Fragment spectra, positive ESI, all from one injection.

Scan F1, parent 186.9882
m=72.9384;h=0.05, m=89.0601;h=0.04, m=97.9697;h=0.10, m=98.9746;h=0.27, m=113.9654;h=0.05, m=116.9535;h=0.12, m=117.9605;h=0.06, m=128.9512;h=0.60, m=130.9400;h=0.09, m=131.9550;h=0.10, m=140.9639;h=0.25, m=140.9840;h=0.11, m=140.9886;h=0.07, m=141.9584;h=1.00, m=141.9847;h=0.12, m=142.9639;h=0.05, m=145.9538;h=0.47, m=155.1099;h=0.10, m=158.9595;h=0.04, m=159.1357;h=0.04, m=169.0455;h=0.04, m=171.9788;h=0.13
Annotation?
Likely inorganic or metal-containing ion. Estimated probability 0.80. RT 18.2 min.

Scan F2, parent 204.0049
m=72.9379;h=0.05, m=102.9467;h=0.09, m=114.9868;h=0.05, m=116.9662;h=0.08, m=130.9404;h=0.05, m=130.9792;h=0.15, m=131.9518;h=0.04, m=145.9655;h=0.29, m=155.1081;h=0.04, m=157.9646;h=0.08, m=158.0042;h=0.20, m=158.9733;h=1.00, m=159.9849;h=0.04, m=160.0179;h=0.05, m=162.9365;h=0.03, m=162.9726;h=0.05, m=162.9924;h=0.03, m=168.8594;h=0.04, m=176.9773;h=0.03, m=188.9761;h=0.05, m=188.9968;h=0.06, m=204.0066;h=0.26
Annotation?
Likely inorganic or metal-containing ion. Estimated probability 0.80. RT 18.2 min.

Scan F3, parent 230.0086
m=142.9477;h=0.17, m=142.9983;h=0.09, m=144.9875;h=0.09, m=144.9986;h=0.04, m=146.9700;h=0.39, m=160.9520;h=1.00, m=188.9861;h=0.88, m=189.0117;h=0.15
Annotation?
Likely inorganic or metal-containing ion. This scan alone may not settle the call. Estimated probability 0.77. RT 18.2 min.

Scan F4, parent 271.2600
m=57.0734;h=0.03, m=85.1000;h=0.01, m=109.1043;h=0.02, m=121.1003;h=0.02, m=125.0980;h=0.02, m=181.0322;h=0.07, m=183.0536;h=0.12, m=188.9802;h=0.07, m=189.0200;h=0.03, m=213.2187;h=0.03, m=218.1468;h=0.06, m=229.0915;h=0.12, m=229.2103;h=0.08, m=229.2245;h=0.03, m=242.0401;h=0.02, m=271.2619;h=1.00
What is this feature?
Ion formula probably C17H35O2+. This scan alone may not settle the call. RT 18.3 min.

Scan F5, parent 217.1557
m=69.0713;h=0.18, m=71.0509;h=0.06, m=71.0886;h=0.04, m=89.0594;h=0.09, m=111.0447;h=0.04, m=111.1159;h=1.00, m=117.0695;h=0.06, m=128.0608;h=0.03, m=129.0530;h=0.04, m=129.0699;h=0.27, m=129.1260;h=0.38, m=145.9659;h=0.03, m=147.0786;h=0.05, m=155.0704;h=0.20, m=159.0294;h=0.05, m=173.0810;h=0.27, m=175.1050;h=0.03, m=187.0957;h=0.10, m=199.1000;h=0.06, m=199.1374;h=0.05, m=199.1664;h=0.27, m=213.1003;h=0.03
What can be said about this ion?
Ion formula probably C15H21O+. This scan alone may not settle the call. Estimated probability 0.57. RT 18.3 min.
Peak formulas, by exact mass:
- 129.1260: C8H17O+ (loss of C7H4)
- 129.0699: C10H9+ (loss of C5H12O)
- 117.0695: C9H9+ (loss of C6H12O)
- 111.1159: C8H15+ (loss of C7H6O)
- 71.0509: C4H7O+ (loss of C11H14)
- 69.0713: C5H9+ (loss of C10H12O)

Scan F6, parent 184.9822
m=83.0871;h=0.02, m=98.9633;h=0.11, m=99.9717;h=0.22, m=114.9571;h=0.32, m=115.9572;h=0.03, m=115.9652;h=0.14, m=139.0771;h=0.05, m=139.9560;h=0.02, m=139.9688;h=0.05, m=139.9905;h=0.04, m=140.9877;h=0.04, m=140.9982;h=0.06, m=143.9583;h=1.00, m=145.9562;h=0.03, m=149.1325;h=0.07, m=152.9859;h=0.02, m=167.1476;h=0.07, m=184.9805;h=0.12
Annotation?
Likely inorganic or metal-containing ion. Estimated probability 0.80. RT 18.4 min.

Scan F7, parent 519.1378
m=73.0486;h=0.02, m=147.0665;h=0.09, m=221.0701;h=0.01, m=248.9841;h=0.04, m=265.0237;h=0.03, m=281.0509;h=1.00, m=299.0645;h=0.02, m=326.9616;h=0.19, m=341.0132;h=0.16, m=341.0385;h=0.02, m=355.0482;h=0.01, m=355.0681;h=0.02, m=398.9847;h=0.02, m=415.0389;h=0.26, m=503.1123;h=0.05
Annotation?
Likely siloxane background ion. Estimated probability 0.95. RT 18.9 min.

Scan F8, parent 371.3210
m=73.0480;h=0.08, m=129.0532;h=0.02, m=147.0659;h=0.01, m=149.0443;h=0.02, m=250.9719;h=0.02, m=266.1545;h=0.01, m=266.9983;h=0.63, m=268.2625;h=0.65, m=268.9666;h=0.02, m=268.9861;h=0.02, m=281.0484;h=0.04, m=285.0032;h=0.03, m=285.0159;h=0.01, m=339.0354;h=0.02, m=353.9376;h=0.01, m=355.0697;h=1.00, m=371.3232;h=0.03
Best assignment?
Likely siloxane background ion. Estimated probability 0.95. RT 19.0 min.

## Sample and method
Acquired on: TripleTOF 5600
Method: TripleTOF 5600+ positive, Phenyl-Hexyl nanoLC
Run type: blank
Dataset: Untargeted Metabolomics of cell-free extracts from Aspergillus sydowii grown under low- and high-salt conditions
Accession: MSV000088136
